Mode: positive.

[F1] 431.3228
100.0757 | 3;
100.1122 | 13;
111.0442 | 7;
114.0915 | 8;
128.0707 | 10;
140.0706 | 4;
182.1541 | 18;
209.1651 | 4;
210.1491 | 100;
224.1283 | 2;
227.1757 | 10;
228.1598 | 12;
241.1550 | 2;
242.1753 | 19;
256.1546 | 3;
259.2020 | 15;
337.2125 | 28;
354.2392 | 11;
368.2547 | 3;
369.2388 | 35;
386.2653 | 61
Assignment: Neutral losses: C2H7N to 386.2653. Low-mass fragments fit 128.0707 C6H10NO2+, 114.0915 C6H12NO+, 111.0442 C6H7O2+, 100.1122 C6H14N+. Tentative formulas, best first: C21H43N4O5+ (score 0.22, explains 85%). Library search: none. Eluted at 4.9 min.

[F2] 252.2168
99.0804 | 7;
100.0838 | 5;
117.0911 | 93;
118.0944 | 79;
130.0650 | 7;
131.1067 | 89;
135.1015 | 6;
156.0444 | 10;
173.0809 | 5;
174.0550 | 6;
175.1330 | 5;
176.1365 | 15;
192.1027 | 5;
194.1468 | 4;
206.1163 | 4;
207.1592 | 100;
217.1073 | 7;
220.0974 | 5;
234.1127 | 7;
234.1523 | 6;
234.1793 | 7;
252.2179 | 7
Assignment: Likely formula C12H26O4 ([M+NH4]+, ion C12H30NO4+). This scan alone may not settle the call. Confidence 0.75. Eluted at 4.8 min.
Peak formulas, by exact mass: 99.0804 C6H11O+ loss of C6H19NO3; 117.0911 C6H13O2+ loss of C6H17NO2; 131.1067 C7H15O2+ loss of C5H15NO2; 135.1015 C6H15O3+ loss of C6H15NO; 175.1330 C9H19O3+ loss of C3H11NO; 207.1592 C10H23O4+ loss of C2H7N; 252.2179 precursor

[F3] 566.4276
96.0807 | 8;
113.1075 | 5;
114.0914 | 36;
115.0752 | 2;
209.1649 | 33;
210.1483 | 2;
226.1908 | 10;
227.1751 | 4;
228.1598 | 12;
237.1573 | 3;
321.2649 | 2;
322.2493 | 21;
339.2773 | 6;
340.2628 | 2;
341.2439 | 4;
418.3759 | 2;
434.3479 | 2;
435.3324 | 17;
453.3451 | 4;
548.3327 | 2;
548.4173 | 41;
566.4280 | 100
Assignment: [M+H]+ of C30H55N5O5; best candidate, uncertain: O=C1CCCCCNC(=O)CCCCCNC(=O)CCCCCNC(=O)CCCCCNC(=O)CCCCCN1. Confidence 0.58. Eluted at 4.9 min.
Peak formulas, by exact mass: 96.0807 C6H10N+; 113.1075 C6H13N2+; 114.0914 C6H12NO+; 115.0752 C6H11O2+; 209.1649 C12H21N2O+; 210.1483 C12H20NO2+; 226.1908 C12H24N3O+; 227.1751 C12H23N2O2+; 228.1598 C12H22NO3+; 322.2493 C18H32N3O2+; 341.2439 C18H33N2O4+; 418.3759 C21H48N5O3+ loss of C9H8O2; 434.3479 C24H44N5O2+ loss of C6H12O3; 435.3324 C24H43N4O3+ loss of C6H13NO2; 453.3451 C24H45N4O4+ loss of C6H11NO; 548.4173 C30H54N5O4+ loss of H2O; 566.4280 precursor
Ranked candidates for C30H55N5O5 [M+H]+: O=C1CCCCCNC(=O)CCCCCNC(=O)CCCCCNC(=O)CCCCCNC(=O)CCCCCN1 0.58; something else 0.42

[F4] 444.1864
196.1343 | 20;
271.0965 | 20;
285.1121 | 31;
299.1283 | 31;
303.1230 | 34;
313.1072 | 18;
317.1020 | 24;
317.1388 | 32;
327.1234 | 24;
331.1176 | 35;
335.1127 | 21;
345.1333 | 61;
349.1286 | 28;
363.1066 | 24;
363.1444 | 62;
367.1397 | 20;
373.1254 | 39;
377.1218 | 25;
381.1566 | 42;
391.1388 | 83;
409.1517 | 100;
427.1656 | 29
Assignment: Likely formula C20H26O10 ([M+NH4]+, ion C20H30NO10+). Confidence 0.97. Eluted at 4.6 min.
Peak formulas, by exact mass: 196.1343 C11H18NO2+; 285.1121 C17H17O4+ loss of C3H13NO6; 299.1283 C18H19O4+ loss of C2H11NO6; 303.1230 C17H19O5+ loss of C3H11NO5; 313.1072 C18H17O5+ loss of C2H13NO5; 317.1020 C17H17O6+ loss of C3H13NO4; 317.1388 C18H21O5+ loss of C2H9NO5; 327.1234 C19H19O5+ loss of CH11NO5; 331.1176 C18H19O6+ loss of C2H11NO4; 335.1127 C17H19O7+ loss of C3H11NO3; 345.1333 C19H21O6+ loss of CH9NO4; 349.1286 C18H21O7+ loss of C2H9NO3; 363.1066 C18H19O8+ loss of C2H11NO2; 363.1444 C19H23O7+ loss of CH7NO3; 367.1397 C18H23O8+ loss of C2H7NO2; 391.1388 C20H23O8+ loss of 2 H2O + NH3

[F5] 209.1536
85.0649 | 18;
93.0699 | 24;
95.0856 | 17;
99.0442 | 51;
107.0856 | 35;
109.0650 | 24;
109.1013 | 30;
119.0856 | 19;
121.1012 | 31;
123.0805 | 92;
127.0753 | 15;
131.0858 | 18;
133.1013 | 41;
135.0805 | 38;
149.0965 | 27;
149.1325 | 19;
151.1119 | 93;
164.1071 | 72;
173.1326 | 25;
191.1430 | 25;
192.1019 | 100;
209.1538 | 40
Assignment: Likely formula C13H20O2 ([M+H]+, ion C13H21O2+). Confidence 0.87. Eluted at 5.0 min.
Peak formulas, by exact mass: 85.0649 C5H9O+ loss of C8H12O; 93.0699 C7H9+ loss of C6H12O2; 95.0856 C7H11+ loss of C6H10O2; 99.0442 C5H7O2+ loss of C8H14; 107.0856 C8H11+ loss of C5H10O2; 109.0650 C7H9O+ loss of C6H12O; 109.1013 C8H13+ loss of C5H8O2; 119.0856 C9H11+ loss of C4H10O2; 121.1012 C9H13+ loss of C4H8O2; 123.0805 C8H11O+ loss of C5H10O; 127.0753 C7H11O2+ loss of C6H10; 131.0858 C10H11+ loss of C3H10O2; 133.1013 C10H13+ loss of C3H8O2; 135.0805 C9H11O+ loss of C4H10O; 149.0965 C10H13O+ loss of C3H8O; 149.1325 C11H17+ loss of C2H4O2; 151.1119 C10H15O+ loss of C3H6O; 173.1326 C13H17+ loss of 2 H2O; 191.1430 C13H19O+ loss of H2O; 209.1538 precursor

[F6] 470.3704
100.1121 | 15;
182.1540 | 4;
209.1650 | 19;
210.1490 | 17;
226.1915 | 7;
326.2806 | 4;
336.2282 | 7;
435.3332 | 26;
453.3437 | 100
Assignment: [M+NH4]+ of C24H44N4O4; best candidate, uncertain: O=C1CCCCC(=O)NCCCCCCNC(=O)CCCCC(=O)NCCCCCCN1. Likely class: Lactams. Confidence 0.68. Eluted at 4.7 min.
Peak formulas, by exact mass: 100.1121 C6H14N+; 182.1540 C11H20NO+; 209.1650 C12H21N2O+; 210.1490 C12H20NO2+; 226.1915 C12H24N3O+; 435.3332 C24H43N4O3+ loss of H2O + NH3; 453.3437 C24H45N4O4+ loss of NH3
Ranked candidates for C24H44N4O4 [M+NH4]+: O=C1CCCCC(=O)NCCCCCCNC(=O)CCCCC(=O)NCCCCCCN1 0.68; something else 0.32

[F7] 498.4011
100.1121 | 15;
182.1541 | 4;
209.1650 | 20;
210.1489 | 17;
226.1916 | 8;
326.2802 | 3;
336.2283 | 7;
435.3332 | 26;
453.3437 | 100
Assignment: Neutral losses: C2H7N to 453.3437. Low-mass fragments fit 100.1121 C6H14N+. Formula: undetermined. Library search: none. Eluted at 4.7 min.

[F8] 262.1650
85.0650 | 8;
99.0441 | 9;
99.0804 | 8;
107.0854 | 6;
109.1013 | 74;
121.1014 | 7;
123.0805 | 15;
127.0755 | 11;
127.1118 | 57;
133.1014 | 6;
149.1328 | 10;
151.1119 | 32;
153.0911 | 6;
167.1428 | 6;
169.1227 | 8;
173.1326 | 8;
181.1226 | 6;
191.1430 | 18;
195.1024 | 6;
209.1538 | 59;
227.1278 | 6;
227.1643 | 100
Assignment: Likely formula C12H20O5 ([M+NH4]+, ion C12H24NO5+). This scan alone may not settle the call. Confidence 0.77. Eluted at 4.8 min.
Peak formulas, by exact mass: 85.0650 C5H9O+ loss of C7H15NO4; 99.0441 C5H7O2+ loss of C7H17NO3; 99.0804 C6H11O+ loss of C6H13NO4; 107.0854 C8H11+ loss of C4H13NO5; 109.1013 C8H13+ loss of C4H11NO5; 121.1014 C9H13+ loss of C3H11NO5; 123.0805 C8H11O+ loss of C4H13NO4; 127.0755 C7H11O2+ loss of C5H13NO3; 127.1118 C8H15O+ loss of C4H9NO4; 133.1014 C10H13+ loss of C2H11NO5; 149.1328 C11H17+ loss of CH7NO5; 151.1119 C10H15O+ loss of C2H9NO4; 153.0911 C9H13O2+ loss of C3H11NO3; 167.1428 C11H19O+ loss of CH5NO4; 169.1227 C10H17O2+ loss of C2H7NO3; 181.1226 C11H17O2+ loss of CH7NO3; 195.1024 C11H15O3+ loss of CH9NO2; 227.1278 C12H19O4+ loss of H2O + NH3

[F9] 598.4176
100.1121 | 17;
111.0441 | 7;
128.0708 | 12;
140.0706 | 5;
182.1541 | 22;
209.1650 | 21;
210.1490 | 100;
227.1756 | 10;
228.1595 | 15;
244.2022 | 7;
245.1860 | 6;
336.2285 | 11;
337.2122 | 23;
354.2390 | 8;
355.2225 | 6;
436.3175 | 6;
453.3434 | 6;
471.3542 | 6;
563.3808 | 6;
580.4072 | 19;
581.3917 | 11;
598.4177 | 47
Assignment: Likely formula C30H55N5O7 ([M+H]+, ion C30H56N5O7+). Confidence 0.89. Eluted at 4.9 min.
Peak formulas, by exact mass: 100.1121 C6H14N+; 111.0441 C6H7O2+; 128.0708 C6H10NO2+; 140.0706 C7H10NO2+; 182.1541 C11H20NO+; 209.1650 C12H21N2O+; 210.1490 C12H20NO2+; 227.1756 C12H23N2O2+; 228.1595 C12H22NO3+; 244.2022 C12H26N3O2+; 245.1860 C12H25N2O3+; 336.2285 C18H30N3O3+; 337.2122 C18H29N2O4+; 354.2390 C18H32N3O4+; 355.2225 C18H31N2O5+; 436.3175 C24H42N3O4+ loss of C6H14N2O3; 453.3434 C24H45N4O4+ loss of C6H11NO3; 471.3542 C24H47N4O5+ loss of C6H9NO2; 563.3808 C30H51N4O6+ loss of H2O + NH3; 580.4072 C30H54N5O6+ loss of H2O; 581.3917 C30H53N4O7+ loss of NH3; 598.4177 precursor

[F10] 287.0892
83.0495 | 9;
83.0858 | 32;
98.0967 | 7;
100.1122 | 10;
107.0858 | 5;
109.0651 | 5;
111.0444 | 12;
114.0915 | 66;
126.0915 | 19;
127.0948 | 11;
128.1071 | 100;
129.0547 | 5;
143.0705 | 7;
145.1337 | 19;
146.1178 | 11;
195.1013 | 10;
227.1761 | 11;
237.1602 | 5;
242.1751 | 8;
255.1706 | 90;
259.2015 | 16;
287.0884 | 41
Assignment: Composition C11H20KO6+; not identified further. Another ion of the same compound would help confirm this. Much of the strong signal is not assigned to this ion. Eluted at 4.9 min.

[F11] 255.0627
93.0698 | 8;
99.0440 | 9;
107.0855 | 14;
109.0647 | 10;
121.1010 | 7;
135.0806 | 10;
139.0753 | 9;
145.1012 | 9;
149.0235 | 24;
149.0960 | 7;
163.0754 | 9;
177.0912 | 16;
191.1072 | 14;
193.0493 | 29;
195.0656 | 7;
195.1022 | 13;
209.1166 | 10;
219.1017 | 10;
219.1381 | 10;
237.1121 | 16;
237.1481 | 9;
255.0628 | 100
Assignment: Low-mass fragments fit 135.0806 C9H11O+, 109.0647 C7H9O+, 99.0440 C5H7O2+, 93.0698 C7H9+. Formula: undetermined. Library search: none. Eluted at 4.7 min.

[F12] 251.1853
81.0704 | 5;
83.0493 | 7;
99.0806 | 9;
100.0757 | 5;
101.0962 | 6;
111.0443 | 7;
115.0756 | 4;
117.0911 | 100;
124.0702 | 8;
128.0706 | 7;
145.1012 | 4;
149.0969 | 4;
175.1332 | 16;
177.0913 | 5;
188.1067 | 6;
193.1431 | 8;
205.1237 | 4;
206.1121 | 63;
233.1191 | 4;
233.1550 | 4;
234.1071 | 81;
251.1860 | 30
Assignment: Likely formula C12H26O5 ([M+H]+, ion C12H27O5+). Eluted at 4.9 min.

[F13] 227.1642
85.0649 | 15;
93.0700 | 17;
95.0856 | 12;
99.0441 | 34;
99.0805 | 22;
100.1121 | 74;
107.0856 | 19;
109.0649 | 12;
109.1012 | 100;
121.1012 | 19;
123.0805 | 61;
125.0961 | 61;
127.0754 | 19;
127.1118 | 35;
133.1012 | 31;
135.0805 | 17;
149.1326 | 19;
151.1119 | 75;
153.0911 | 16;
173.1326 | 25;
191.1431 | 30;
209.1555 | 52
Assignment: Likely formula C13H22O3 ([M+H]+, ion C13H23O3+). Confidence 0.89. Eluted at 5.0 min.
Peak formulas, by exact mass: 85.0649 C5H9O+ loss of C8H14O2; 93.0700 C7H9+ loss of C6H14O3; 95.0856 C7H11+ loss of C6H12O3; 99.0441 C5H7O2+ loss of C8H16O; 99.0805 C6H11O+ loss of C7H12O2; 107.0856 C8H11+ loss of C5H12O3; 109.0649 C7H9O+ loss of C6H14O2; 109.1012 C8H13+ loss of C5H10O3; 121.1012 C9H13+ loss of C4H10O3; 123.0805 C8H11O+ loss of C5H12O2; 125.0961 C8H13O+ loss of C5H10O2; 127.0754 C7H11O2+ loss of C6H12O; 127.1118 C8H15O+ loss of C5H8O2; 133.1012 C10H13+ loss of C3H10O3; 149.1326 C11H17+ loss of C2H6O3; 151.1119 C10H15O+ loss of C3H8O2; 153.0911 C9H13O2+ loss of C4H10O; 173.1326 C13H17+ loss of 3 H2O; 191.1431 C13H19O+ loss of 2 H2O
Ranked candidates for C13H22O3 [M+H]+: 6,6-dimethyl-2,5,10-undecanetrione, CC(=O)CCCC(C)(C)C(=O)CCC(C)=O 0.19; something else 0.81

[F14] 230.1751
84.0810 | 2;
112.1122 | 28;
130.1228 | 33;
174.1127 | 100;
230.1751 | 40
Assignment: [M+H]+ of C12H23NO3, probably Icaridin, CCC(C)OC(=O)N1CCCCC1CCO. Likely class: Piperidines. Confidence 0.81. Eluted at 4.8 min.
Peak formulas, by exact mass: 112.1122 C7H14N+ loss of C5H10O3; 130.1228 C7H16NO+ (piece *N1CCCCC1CCO); 174.1127 C8H16NO3+ (piece *OC(=O)N1CCCCC1CCO); 230.1751 precursor
Ranked candidates for C12H23NO3 [M+H]+: Icaridin, CCC(C)OC(=O)N1CCCCC1CCO 0.81; something else 0.19

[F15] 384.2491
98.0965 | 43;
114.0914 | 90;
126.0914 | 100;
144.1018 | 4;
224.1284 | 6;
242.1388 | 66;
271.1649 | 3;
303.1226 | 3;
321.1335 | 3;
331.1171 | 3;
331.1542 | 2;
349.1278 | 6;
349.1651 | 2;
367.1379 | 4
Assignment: Tentative formulas, best first: C19H34N3O5+ (score 0.61, explains 73%). Top candidate: [M+H]+ of C19H33N3O5. Under C19H34N3O5+: main product ions: 242.1388 C12H20NO4+, 224.1284 C12H18NO3+, 126.0914 C7H12NO+, 114.0914 C6H12NO+, 98.0965 C6H12N+. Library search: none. Eluted at 4.8 min.

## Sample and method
Source given for the study: environmental samples
Mass spectrometer: Q Exactive
Material: reef water dissolved organic matter
Setting: coral reef
Project: Moorea2021 Diel PearlJam Recharge
Keywords: Coral reefs, DOM
